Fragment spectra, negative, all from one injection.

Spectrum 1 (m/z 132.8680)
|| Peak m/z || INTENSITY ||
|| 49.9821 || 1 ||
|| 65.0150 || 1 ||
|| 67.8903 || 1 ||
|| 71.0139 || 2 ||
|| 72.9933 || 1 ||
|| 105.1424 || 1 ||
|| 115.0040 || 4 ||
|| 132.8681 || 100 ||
Not annotated. Retention time: 872 s. CE 77.

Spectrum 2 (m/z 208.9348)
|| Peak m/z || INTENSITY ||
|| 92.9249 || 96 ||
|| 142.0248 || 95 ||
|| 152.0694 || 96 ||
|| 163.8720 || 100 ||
Tentative composition C2H6ClO5S2-. Another ion of the same compound would help confirm this. Much of the strong signal is not assigned to this ion. Retention time: 872 s. CE 77.

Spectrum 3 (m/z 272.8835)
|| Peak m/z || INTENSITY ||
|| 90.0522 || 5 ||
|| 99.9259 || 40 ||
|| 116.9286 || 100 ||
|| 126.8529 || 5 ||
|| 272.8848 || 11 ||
Likely inorganic or metal-containing ion. A better scan would help confirm this. Retention time: 872 s. CE 77.

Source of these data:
Instrument: Thermo Orbitrap Exploris 240
Sample: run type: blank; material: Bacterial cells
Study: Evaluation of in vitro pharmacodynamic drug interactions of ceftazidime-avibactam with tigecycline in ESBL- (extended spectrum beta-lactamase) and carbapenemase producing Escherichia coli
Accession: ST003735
